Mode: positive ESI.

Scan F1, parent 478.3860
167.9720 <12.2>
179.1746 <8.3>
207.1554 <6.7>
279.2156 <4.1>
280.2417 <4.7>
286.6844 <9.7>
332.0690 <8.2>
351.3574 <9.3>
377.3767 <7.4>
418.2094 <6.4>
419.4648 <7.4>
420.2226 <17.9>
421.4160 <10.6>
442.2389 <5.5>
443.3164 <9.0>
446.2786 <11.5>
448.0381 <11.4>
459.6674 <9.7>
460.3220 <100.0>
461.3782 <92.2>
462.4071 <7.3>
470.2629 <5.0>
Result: Tentative composition C29H52NO4+. A better scan would help confirm this. RT 76.8 min.

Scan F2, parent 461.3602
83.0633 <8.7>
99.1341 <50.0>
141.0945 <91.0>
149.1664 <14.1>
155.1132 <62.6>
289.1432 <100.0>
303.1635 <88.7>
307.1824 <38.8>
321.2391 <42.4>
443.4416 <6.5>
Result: Tentative composition C29H49O4+. This ion alone may not settle the call. Much of the strong signal is not assigned to this ion. RT 77.5 min.

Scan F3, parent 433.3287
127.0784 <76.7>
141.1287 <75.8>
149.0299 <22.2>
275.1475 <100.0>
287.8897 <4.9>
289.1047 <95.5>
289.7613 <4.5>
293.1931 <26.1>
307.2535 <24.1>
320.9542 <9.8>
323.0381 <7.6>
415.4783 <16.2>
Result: Tentative composition C27H45O4+. A better scan would help confirm this. Much of the strong signal is not assigned to this ion. RT 77.7 min.

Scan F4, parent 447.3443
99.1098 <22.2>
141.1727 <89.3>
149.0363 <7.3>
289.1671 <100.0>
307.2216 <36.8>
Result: Tentative composition C28H47O4+. Much of the strong signal is not assigned to this ion. RT 77.9 min.

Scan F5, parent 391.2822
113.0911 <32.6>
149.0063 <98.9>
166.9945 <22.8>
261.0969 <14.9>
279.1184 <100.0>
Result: Tentative composition C24H39O4+. A better scan would help confirm this. Much of the strong signal is not assigned to this ion. RT 78.4 min.

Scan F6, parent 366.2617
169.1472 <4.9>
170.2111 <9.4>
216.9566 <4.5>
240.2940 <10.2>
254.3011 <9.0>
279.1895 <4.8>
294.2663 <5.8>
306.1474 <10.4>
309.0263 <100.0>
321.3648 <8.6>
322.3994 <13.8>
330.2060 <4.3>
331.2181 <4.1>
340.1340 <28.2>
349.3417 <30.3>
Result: Tentative composition C21H36NO4+. Much of the strong signal is not assigned to this ion. RT 78.5 min.

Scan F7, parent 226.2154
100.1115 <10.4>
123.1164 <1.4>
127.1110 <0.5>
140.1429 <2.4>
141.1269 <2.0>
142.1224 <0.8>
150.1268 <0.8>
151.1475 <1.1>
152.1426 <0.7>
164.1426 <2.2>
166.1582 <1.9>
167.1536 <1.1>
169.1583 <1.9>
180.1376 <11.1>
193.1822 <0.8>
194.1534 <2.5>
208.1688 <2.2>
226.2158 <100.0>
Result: Tentative composition C14H28NO+. RT 78.6 min.
Peaks:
  100.1115 C6H14N+
  123.1164 C9H15+
  127.1110 C8H15O+ loss of C6H13N
  140.1429 C9H18N+ loss of C5H10O
  141.1269 C9H17O+ loss of C5H11N
  142.1224 C8H16NO+ loss of C6H12
  151.1475 C11H19+ loss of C3H9NO
  152.1426 C10H18N+ loss of C4H10O
  164.1426 C11H18N+ loss of C3H10O
  166.1582 C11H20N+ loss of C3H8O
  169.1583 C11H21O+ loss of C3H7N
  226.2158 C14H28NO+ precursor

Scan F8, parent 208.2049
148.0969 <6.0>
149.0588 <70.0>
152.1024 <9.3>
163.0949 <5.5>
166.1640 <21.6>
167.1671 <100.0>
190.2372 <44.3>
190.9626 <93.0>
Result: Tentative composition C14H26N+. RT 78.7 min.

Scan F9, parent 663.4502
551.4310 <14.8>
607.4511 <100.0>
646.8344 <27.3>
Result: The ion is C42H64O4P+. A better scan would help confirm this. Much of the strong signal is not assigned to this ion. RT 78.7 min.

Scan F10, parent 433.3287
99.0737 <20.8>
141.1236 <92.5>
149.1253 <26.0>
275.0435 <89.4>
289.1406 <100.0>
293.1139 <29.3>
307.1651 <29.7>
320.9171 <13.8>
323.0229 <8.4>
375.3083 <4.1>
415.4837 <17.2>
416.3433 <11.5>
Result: Tentative composition C27H45O4+. Much of the strong signal is not assigned to this ion. RT 78.8 min.

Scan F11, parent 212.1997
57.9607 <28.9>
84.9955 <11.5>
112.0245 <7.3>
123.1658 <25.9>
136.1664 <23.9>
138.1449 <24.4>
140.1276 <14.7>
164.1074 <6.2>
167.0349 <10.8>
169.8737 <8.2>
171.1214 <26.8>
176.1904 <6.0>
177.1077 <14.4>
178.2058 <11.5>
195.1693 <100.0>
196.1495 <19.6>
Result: Tentative composition C13H26NO+. Much of the strong signal is not assigned to this ion. RT 78.8 min.

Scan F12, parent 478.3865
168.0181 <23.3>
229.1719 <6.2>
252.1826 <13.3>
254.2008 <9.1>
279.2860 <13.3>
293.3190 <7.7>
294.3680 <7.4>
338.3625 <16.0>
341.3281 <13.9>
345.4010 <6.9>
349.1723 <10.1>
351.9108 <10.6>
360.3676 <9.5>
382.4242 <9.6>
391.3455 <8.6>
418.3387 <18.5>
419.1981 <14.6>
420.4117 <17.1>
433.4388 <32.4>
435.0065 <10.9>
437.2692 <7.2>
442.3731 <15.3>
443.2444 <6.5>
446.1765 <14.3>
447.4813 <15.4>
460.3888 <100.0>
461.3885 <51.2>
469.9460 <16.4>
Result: Tentative composition C29H52NO4+. A better scan would help confirm this. RT 79.0 min.

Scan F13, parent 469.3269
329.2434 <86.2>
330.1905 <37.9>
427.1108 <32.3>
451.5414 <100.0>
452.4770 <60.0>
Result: Tentative composition C28H46NaO4+. A better scan would help confirm this. RT 79.1 min.

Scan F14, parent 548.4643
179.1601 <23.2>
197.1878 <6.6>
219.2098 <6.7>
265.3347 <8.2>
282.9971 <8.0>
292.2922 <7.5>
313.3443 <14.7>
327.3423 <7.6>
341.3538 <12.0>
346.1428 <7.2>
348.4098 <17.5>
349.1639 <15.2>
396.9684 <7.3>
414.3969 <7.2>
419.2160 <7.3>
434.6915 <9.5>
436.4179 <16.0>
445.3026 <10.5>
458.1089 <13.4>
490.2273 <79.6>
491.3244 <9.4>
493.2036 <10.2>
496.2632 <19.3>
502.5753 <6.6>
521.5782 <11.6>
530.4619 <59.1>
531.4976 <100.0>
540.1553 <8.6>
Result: Tentative composition C34H62NO4+. RT 79.3 min.

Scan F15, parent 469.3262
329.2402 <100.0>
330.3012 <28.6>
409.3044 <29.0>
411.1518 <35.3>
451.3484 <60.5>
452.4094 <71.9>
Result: Tentative composition C28H46NaO4+. A better scan would help confirm this. RT 80.1 min.

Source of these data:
Species: Homo sapiens
MS platform: LTQ Orbitrap Velos
Time: 48 h
Material: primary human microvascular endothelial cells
Treatment: mock infection
Extract: MPLEx chloroform phase (lipids)
Method: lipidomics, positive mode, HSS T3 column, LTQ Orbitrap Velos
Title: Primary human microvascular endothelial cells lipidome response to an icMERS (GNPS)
